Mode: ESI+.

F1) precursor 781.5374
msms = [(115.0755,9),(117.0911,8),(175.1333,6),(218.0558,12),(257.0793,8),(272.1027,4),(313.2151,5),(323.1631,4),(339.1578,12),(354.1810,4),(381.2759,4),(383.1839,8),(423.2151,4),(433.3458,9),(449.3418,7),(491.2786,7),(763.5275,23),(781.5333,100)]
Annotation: Mass differences fit H2O to 763.5275. Fragments with one fitting formula: 117.0911 C6H13O2+, 115.0755 C6H11O2+. Retention 12.6 min.

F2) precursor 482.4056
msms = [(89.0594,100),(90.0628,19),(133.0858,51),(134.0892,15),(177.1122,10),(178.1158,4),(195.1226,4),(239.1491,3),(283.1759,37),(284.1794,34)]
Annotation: Likely formula C25H52O7 ([M+NH4]+, ion C25H56NO7+). Retention 12.6 min.
Possible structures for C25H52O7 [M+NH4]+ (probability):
27% CCCCCCCCCCCCCOCCOCCOCCOCCOCCOCCO
8% CCCCCCCCCCCC(C)OCCOCCOCCOCCOCCOCCO (in silico)
65% not listed
Fragment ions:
m/z 283.1759 C12H27O7+

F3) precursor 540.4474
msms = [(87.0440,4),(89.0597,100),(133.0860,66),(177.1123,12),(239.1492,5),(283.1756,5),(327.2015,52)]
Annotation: [M+NH4]+ of C28H58O8; a weak lead is CCCCCCCCCCCCCCOCCOCCOCCOCCOCCOCCOCCO or something close to it. Class: Organooxygen compounds. Retention 12.6 min.
Possible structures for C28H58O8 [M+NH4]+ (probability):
61% CCCCCCCCCCCCCCOCCOCCOCCOCCOCCOCCOCCO
39% not listed
Fragment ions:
m/z 239.1492 C10H23O6+
m/z 283.1756 C12H27O7+
m/z 327.2015 C14H31O8+

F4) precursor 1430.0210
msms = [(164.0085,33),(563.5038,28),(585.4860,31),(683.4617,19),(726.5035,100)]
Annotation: Best ion formula, uncertain: C76H148N2NaO16P2+. Much of the strong signal is not assigned to this ion. Retention 12.6 min.

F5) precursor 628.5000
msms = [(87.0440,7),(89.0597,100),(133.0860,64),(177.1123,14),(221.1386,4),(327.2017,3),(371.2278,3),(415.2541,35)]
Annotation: [M+NH4]+ of C32H66O10; a weak lead is CCCCCCCCCCCCCCOCCOCCOCCOCCOCCOCCOCCOCCOCCO or something close to it. Retention 12.7 min.
Possible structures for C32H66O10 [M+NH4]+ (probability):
65% CCCCCCCCCCCCCCOCCOCCOCCOCCOCCOCCOCCOCCOCCO
35% not listed
Fragment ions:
m/z 87.0440 C4H7O2+
m/z 89.0597 C4H9O2+
m/z 177.1123 C8H17O4+
m/z 415.2541 C18H39O10+

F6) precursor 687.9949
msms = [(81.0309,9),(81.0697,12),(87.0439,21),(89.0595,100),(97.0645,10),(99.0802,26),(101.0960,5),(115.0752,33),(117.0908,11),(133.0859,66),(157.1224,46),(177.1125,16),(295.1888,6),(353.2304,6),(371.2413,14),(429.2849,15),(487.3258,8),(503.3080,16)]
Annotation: Fragments with one fitting formula: 157.1224 C9H17O2+, 89.0595 C4H9O2+, 87.0439 C4H7O2+, 81.0697 C6H9+. Often a marker: 89.0595 (polyethylene glycol unit); isomers are possible. Retention 12.7 min.

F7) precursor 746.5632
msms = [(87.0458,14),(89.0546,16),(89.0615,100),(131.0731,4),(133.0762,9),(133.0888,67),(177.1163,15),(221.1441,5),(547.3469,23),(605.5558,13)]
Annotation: Best ion formula, uncertain: C37H80NO13+. Much of the strong signal is not assigned to this ion. Retention 12.7 min.

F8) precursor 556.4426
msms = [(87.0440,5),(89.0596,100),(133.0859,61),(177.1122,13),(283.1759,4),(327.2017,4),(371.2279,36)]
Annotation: [M+NH4]+ of C28H58O9; probably Octaethylene glycol monododecyl ether, CCCCCCCCCCCCOCCOCCOCCOCCOCCOCCOCCOCCO or a near isomer. Class: Organooxygen compounds. Retention 12.7 min.
Possible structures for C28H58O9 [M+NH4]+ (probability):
71% Octaethylene glycol monododecyl ether, CCCCCCCCCCCCOCCOCCOCCOCCOCCOCCOCCOCCO
29% not listed
Fragment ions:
m/z 87.0440 C4H7O2+
m/z 89.0596 C4H9O2+
m/z 177.1122 C8H17O4+
m/z 371.2279 C16H35O9+

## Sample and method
Organism: Escherichia coli
MS platform: Orbitrap ID-X
Study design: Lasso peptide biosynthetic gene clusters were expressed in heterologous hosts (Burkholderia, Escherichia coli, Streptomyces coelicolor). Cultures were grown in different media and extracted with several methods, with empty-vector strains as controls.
Sample: extract: XAD resin; method: Orbitrap ID-X LC-MS/MS
Project: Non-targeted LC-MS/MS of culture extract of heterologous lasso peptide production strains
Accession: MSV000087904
